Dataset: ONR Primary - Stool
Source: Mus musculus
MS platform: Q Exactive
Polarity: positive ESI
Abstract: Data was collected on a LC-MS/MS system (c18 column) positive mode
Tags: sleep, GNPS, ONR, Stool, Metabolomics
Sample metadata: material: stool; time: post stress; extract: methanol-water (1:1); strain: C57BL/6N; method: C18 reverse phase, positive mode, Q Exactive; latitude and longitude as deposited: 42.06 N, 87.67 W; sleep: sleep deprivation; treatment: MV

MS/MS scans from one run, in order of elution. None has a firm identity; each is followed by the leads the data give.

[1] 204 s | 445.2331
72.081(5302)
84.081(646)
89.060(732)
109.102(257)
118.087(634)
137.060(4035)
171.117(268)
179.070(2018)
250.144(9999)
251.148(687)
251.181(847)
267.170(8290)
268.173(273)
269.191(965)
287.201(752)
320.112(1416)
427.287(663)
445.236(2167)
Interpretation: [M+H]+ of C24H32N2O6; best candidate, uncertain: JBIR-94, COc1cc(CCC(=O)NCCCCNC(=O)CCc2ccc(O)c(OC)c2)ccc1O. Class: Phenols.
Peak assignments: 72.081: C4H10N+; 84.081: C5H10N+; 118.087: C5H12NO2+; 137.060: C8H9O2+; 179.070: C10H11O3+; 250.144: C14H20NO3+; 267.170: C14H23N2O3+; 269.191: C19H25O+; 287.201: C19H27O2+; 320.112: C16H18NO6+; 445.236: C24H33N2O6+ (precursor)
Ranked candidates for C24H32N2O6 [M+H]+: JBIR-94, COc1cc(CCC(=O)NCCCCNC(=O)CCc2ccc(O)c(OC)c2)ccc1O: 68%; none of these: 32%

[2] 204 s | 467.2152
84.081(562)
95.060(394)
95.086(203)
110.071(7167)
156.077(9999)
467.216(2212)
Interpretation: Composition C24H32N2NaO6+; not identified further. This ion alone may not settle the call.

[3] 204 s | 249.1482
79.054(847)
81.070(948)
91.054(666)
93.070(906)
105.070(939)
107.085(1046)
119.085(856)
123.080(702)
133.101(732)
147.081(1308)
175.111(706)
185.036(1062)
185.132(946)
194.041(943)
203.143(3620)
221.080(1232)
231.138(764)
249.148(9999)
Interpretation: Ion C15H21O3+, likely [M+H]+ of C15H20O3; structure open.
Peak assignments: 79.054: C6H7+; 81.070: C6H9+; 91.054: C7H7+; 93.070: C7H9+; 105.070: C8H9+; 107.085: C8H11+; 119.085: C9H11+; 123.080: C8H11O+; 133.101: C10H13+; 147.081: C10H11O+; 175.111: C12H15O+ loss of C3H6O2; 185.132: C14H17+ loss of CH2O2 + H2O; 203.143: C14H19O+ loss of CH2O2; 231.138: C15H19O2+ loss of H2O; 249.148: C15H21O3+ (precursor)

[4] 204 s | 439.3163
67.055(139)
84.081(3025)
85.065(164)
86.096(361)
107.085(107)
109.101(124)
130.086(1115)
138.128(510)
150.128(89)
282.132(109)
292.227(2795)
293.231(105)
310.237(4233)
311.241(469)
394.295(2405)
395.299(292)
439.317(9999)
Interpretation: Ion formula probably C24H43N2O5+. A better scan would help confirm this.
Peak assignments: 84.081: C5H10N+; 86.096: C5H12N+; 130.086: C6H12NO2+; 138.128: C9H16N+; 292.227: C18H30NO2+; 310.237: C18H32NO3+; 394.295: C23H40NO4+ loss of CH3NO; 439.317: C24H43N2O5+ (precursor)

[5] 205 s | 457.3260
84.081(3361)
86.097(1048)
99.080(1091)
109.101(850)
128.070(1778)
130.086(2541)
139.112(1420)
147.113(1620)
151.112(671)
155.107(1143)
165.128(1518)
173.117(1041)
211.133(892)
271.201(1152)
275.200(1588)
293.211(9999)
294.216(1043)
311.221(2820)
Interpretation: Ion formula probably C24H45N2O6+. This ion alone may not settle the call.
Peak assignments: 84.081: C5H10N+; 86.097: C5H12N+; 99.080: C6H11O+; 109.101: C8H13+; 128.070: C6H10NO2+; 130.086: C6H12NO2+; 139.112: C9H15O+; 147.113: C6H15N2O2+; 151.112: C10H15O+; 155.107: C9H15O2+; 165.128: C11H17O+; 173.117: C9H17O3+; 211.133: C12H19O3+; 271.201: C14H27N2O3+; 293.211: C18H29O3+; 311.221: C18H31O4+

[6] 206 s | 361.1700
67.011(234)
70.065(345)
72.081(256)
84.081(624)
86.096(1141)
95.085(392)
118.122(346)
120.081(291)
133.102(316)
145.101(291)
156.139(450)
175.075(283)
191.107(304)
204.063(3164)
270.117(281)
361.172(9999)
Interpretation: Fragments with one fitting formula: 156.139 C9H18NO+, 145.101 C11H13+, 133.102 C10H13+, 120.081 C8H10N+, 118.122 C6H16NO+, 95.085 C7H11+, 86.096 C5H12N+, 84.081 C5H10N+, 72.081 C4H10N+, 70.065 C4H8N+. Formula: undetermined. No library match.

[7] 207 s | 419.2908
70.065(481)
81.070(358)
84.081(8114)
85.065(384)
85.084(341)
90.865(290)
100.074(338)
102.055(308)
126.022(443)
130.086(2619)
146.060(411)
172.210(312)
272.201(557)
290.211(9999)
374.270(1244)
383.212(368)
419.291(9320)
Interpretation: Mass differences fit CH3NO to 374.270. Fragments with one fitting formula: 130.086 C6H12NO2+, 84.081 C5H10N+. Tentative formulas, best first: C24H39N2O4+ (score 0.44, explains 82%). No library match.

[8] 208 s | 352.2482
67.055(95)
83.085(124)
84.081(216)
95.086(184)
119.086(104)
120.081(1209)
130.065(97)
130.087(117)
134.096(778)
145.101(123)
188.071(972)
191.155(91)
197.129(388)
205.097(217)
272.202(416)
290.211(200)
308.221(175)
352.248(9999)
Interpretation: Composition C20H34NO4+; not identified further. A better scan would help confirm this.
Peak assignments: 67.055: C5H7+; 83.085: C6H11+; 84.081: C5H10N+; 95.086: C7H11+; 119.086: C9H11+; 120.081: C8H10N+; 130.065: C9H8N+; 130.087: C6H12NO2+; 134.096: C9H12N+; 145.101: C11H13+; 188.071: C11H10NO2+; 272.202: C18H26NO+ loss of C2H8O3; 290.211: C18H28NO2+ loss of C2H6O2; 308.221: C18H30NO3+ loss of C2H4O; 352.248: C20H34NO4+ (precursor)

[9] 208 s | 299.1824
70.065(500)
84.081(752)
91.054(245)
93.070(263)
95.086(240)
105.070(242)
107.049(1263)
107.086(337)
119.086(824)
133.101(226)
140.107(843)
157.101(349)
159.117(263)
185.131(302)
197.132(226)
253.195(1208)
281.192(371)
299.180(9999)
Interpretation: Fragments with one fitting formula: 159.117 C12H15+, 157.101 C12H13+, 140.107 C8H14NO+, 133.101 C10H13+, 119.086 C9H11+, 107.086 C8H11+, 105.070 C8H9+, 95.086 C7H11+, 93.070 C7H9+, 91.054 C7H7+, 84.081 C5H10N+, 70.065 C4H8N+. Formula: undetermined. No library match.

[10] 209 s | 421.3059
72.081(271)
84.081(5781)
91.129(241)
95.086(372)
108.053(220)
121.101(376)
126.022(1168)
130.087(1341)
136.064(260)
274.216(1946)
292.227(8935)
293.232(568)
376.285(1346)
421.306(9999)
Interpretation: Ion formula probably C24H41N2O4+.
Peak assignments: 84.081: C5H10N+; 95.086: C7H11+; 121.101: C9H13+; 130.087: C6H12NO2+; 274.216: C18H28NO+; 292.227: C18H30NO2+; 376.285: C23H38NO3+ loss of CH3NO; 421.306: C24H41N2O4+ (precursor)

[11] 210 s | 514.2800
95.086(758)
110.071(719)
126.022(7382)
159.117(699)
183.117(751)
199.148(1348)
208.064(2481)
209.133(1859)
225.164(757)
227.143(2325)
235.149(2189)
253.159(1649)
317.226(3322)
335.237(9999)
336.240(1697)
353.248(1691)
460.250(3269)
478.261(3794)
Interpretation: [M+H]+ of C26H43NO7S; best candidate, uncertain: 7-oxo-taurodeoxycholate, CC(CCC(=O)NCCS(=O)(=O)O)C1CCC2C3C(=O)CC4CC(O)CCC4(C)C3CC(O)C12C. Class: Steroids and steroid derivatives.
Peak assignments: 95.086: C7H11+; 126.022: C2H8NO3S+; 159.117: C12H15+; 183.117: C14H15+; 199.148: C15H19+; 208.064: C7H14NO4S+; 209.133: C16H17+; 225.164: C17H21+; 227.143: C16H19O+; 235.149: C18H19+; 253.159: C18H21O+; 317.226: C24H29+; 335.237: C24H31O+; 353.248: C24H33O2+; 460.250: C26H38NO4S+ loss of 3 H2O; 478.261: C26H40NO5S+ loss of 2 H2O
Ranked candidates for C26H43NO7S [M+H]+: 7-oxo-taurodeoxycholate, CC(CCC(=O)NCCS(=O)(=O)O)C1CCC2C3C(=O)CC4CC(O)CCC4(C)C3CC(O)C12C: 53%; none of these: 47%

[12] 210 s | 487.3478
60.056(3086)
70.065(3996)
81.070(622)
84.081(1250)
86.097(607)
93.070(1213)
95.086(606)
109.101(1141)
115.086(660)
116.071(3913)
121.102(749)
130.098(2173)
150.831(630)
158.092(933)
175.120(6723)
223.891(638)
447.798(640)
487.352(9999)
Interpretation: Fragments with one fitting formula: 158.092 C6H12N3O2+, 130.098 C5H12N3O+, 121.102 C9H13+, 116.071 C5H10NO2+, 115.086 C5H11N2O+, 109.101 C8H13+, 95.086 C7H11+, 93.070 C7H9+, 86.097 C5H12N+, 84.081 C5H10N+, 81.070 C6H9+, 70.065 C4H8N+. Tentative formulas, best first: C24H47N4O6+ (score 0.12, explains 83%). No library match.

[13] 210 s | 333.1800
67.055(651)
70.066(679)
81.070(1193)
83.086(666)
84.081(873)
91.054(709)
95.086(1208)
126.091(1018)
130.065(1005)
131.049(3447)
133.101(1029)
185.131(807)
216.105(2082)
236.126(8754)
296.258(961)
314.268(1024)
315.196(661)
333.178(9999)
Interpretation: Fragments with one fitting formula: 133.101 C10H13+, 130.065 C9H8N+, 126.091 C7H12NO+, 95.086 C7H11+, 91.054 C7H7+, 84.081 C5H10N+, 83.086 C6H11+, 81.070 C6H9+, 70.066 C4H8N+, 67.055 C5H7+. Formula: undetermined. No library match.

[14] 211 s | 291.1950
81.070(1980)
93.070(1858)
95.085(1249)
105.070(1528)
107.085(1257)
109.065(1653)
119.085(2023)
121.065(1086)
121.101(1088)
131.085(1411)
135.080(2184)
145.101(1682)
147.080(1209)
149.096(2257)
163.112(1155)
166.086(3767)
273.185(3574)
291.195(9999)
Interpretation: Composition C18H27O3+; not identified further.
Peak assignments: 81.070: C6H9+; 93.070: C7H9+; 95.085: C7H11+; 105.070: C8H9+; 107.085: C8H11+; 109.065: C7H9O+; 119.085: C9H11+; 121.065: C8H9O+; 121.101: C9H13+; 131.085: C10H11+; 135.080: C9H11O+; 145.101: C11H13+; 147.080: C10H11O+; 149.096: C10H13O+; 163.112: C11H15O+; 273.185: C18H25O2+ loss of H2O; 291.195: C18H27O3+ (precursor)

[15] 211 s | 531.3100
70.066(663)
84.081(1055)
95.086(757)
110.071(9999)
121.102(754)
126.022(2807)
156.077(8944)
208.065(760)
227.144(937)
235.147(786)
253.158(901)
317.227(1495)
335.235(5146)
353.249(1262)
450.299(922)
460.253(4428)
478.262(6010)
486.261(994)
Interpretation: Ion C26H47N2O7S+, likely [M+NH4]+ of C26H43NO7S; structure open. Class: Steroids and steroid derivatives.
Peak assignments: 70.066: C4H8N+; 84.081: C5H10N+; 95.086: C7H11+; 126.022: C2H8NO3S+; 227.144: C16H19O+; 353.249: C21H37O2S+; 460.253: C26H38NO4S+ loss of H9NO3; 478.262: C26H40NO5S+ loss of 2 H2O + NH3
Ranked candidates for C26H43NO7S [M+NH4]+: 7-oxo-taurodeoxycholate, CC(CCC(=O)NCCS(=O)(=O)O)C1CCC2C3C(=O)CC4CC(O)CCC4(C)C3CC(O)C12C: 47%; none of these: 53%

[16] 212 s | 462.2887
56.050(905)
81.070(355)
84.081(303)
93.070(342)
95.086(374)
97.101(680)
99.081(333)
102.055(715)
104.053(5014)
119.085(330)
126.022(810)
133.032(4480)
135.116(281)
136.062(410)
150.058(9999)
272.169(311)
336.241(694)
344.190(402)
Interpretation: Ion formula probably C23H44NO6S+.
Peak assignments: 56.050: C3H6N+; 97.101: C7H13+; 102.055: C4H8NO2+; 104.053: C4H10NS+; 126.022: C2H8NO3S+; 133.032: C5H9O2S+; 150.058: C5H12NO2S+; 344.190: C17H30NO4S+

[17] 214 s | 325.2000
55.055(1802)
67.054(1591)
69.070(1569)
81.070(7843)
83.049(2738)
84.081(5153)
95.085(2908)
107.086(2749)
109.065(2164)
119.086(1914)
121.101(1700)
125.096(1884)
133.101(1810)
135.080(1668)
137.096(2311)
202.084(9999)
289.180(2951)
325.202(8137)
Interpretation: Fragments with one fitting formula: 137.096 C9H13O+, 135.080 C9H11O+, 133.101 C10H13+, 121.101 C9H13+, 119.086 C9H11+, 109.065 C7H9O+, 107.086 C8H11+, 95.085 C7H11+, 84.081 C5H10N+, 83.049 C5H7O+, 81.070 C6H9+, 69.070 C5H9+, 67.054 C5H7+, 55.055 C4H7+. Formula: undetermined. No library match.

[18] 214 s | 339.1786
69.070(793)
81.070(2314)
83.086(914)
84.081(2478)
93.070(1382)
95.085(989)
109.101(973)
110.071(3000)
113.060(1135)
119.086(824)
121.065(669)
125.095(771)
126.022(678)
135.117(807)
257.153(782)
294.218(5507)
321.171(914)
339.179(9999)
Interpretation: Fragments with one fitting formula: 135.117 C10H15+, 121.065 C8H9O+, 119.086 C9H11+, 113.060 C6H9O2+, 110.071 C5H8N3+, 109.101 C8H13+, 95.085 C7H11+, 93.070 C7H9+, 84.081 C5H10N+, 83.086 C6H11+, 81.070 C6H9+, 69.070 C5H9+. Formula: undetermined. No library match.

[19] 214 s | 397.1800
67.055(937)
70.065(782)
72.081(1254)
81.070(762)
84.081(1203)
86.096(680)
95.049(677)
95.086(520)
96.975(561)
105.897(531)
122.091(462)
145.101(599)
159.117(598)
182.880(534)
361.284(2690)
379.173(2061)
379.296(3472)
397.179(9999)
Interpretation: Fragments with one fitting formula: 159.117 C12H15+, 145.101 C11H13+, 95.086 C7H11+, 95.049 C6H7O+, 86.096 C5H12N+, 84.081 C5H10N+, 81.070 C6H9+, 72.081 C4H10N+, 70.065 C4H8N+, 67.055 C5H7+. Formula: undetermined. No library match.

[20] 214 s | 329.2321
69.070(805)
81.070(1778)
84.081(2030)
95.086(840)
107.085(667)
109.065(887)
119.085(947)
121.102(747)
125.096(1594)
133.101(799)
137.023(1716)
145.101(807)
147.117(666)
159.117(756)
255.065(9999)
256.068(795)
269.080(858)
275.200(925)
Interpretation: Fragments with one fitting formula: 125.096 C8H13O+, 121.102 C9H13+, 119.085 C9H11+, 109.065 C7H9O+, 107.085 C8H11+, 95.086 C7H11+, 84.081 C5H10N+, 81.070 C6H9+, 69.070 C5H9+. Formula: undetermined. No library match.

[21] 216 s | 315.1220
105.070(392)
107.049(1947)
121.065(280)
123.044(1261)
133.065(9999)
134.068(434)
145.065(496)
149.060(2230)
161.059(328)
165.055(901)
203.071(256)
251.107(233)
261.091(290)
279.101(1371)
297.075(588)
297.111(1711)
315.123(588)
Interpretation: [M+H]+ of C18H18O5; a weak lead is 6-Hydroxyenterolactone, O=C1OCC(Cc2cccc(O)c2)C1Cc1cc(O)ccc1O or something close to it. Class: Furanoid lignans.
Peak assignments: 107.049: C7H7O+; 123.044: C7H7O2+; 133.065: C9H9O+; 145.065: C10H9O+; 149.060: C9H9O2+; 165.055: C9H9O3+; 279.101: C18H15O3+ loss of 2 H2O; 297.111: C18H17O4+ loss of H2O; 315.123: C18H19O5+ (precursor)
Ranked candidates for C18H18O5 [M+H]+: 5-Hydroxyenterolactone, O=C1OCC(Cc2cccc(O)c2)C1Cc1cc(O)cc(O)c1: 26%; 4'-Hydroxyenterolactone, O=C1OCC(Cc2ccc(O)c(O)c2)C1Cc1cccc(O)c1: 10%; 4-Hydroxyenterolactone, O=C1OCC(Cc2cccc(O)c2)C1Cc1ccc(O)c(O)c1: 8%; 6'-Hydroxyenterolactone, O=C1OCC(Cc2cc(O)ccc2O)C1Cc1cccc(O)c1: 4%; 6-Hydroxyenterolactone, O=C1OCC(Cc2cccc(O)c2)C1Cc1cc(O)ccc1O: 4%; none of these: 48%

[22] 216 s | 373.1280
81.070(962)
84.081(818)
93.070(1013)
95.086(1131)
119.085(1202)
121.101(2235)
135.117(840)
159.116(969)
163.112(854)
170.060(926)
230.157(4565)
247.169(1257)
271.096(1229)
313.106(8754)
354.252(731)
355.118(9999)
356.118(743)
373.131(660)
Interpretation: Ion formula probably C20H21O7+.
Peak assignments: 81.070: C6H9+; 93.070: C7H9+; 95.086: C7H11+; 119.085: C9H11+; 121.101: C9H13+; 135.117: C10H15+; 163.112: C11H15O+; 271.096: C16H15O4+; 313.106: C18H17O5+ loss of C2H4O2; 355.118: C20H19O6+ loss of H2O; 373.131: C20H21O7+ (precursor)

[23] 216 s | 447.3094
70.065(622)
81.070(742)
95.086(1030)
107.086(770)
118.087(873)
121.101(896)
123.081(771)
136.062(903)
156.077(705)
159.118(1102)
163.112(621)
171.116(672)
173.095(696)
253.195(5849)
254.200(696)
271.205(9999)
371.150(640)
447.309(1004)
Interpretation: Ion C27H43O5+, likely [M+H]+ of C27H42O5; structure open.
Peak assignments: 81.070: C6H9+; 95.086: C7H11+; 107.086: C8H11+; 121.101: C9H13+; 123.081: C8H11O+; 159.118: C12H15+; 163.112: C11H15O+; 171.116: C13H15+; 173.095: C12H13O+; 253.195: C19H25+; 271.205: C19H27O+; 447.309: C27H43O5+ (precursor)
Ranked candidates for C27H42O5 [M+H]+: CC1COC2(OC3CC4C5CCC6CC(O)CCC6(C)C5CC(O)C4(C)C3C2C)C(=O)C1: 7%; CC1CC(O)C2(OC1O)OC1CC3C4CC=C5CC(O)CCC5(C)C4CCC3(C)C1C2C: 7%; none of these: 86%

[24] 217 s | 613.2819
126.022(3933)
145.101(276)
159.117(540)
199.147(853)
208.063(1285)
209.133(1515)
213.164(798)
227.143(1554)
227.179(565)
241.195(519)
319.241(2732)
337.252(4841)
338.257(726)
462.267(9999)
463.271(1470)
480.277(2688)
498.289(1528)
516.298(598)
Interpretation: Composition C26H49N2O10S2+; not identified further. Class: Steroids and steroid derivatives.
Peak assignments: 126.022: C2H8NO3S+; 159.117: C12H15+; 199.147: C15H19+; 208.063: C7H14NO4S+; 209.133: C16H17+; 213.164: C16H21+; 227.143: C16H19O+; 227.179: C17H23+; 241.195: C18H25+; 516.298: C26H46NO7S+ loss of H3NO3S

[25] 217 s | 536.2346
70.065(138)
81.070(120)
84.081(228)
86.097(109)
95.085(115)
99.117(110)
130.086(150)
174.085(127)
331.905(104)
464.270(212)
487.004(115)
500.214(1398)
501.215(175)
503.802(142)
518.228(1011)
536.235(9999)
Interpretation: Ion formula probably C24H34N5O9+.
Peak assignments: 70.065: C4H8N+; 81.070: C6H9+; 84.081: C5H10N+; 86.097: C5H12N+; 95.085: C7H11+; 99.117: C7H15+; 130.086: C6H12NO2+; 500.214: C24H30N5O7+ loss of 2 H2O; 536.235: C24H34N5O9+ (precursor)
Ranked candidates for C24H33N5O9 [M+H]+: Cc1cc2nc3c(=O)n(CCCCCCC(=O)O)c(=O)[nH]c3nc2cc1NCC(O)C(O)C(O)C(O)CO: 6%; Cc1cc2nc3c(=O)[nH]c(=O)nc-3n(CCCCCCC(=O)O)c2cc1NCC(O)C(O)C(O)C(O)CO: 5%; none of these: 89%
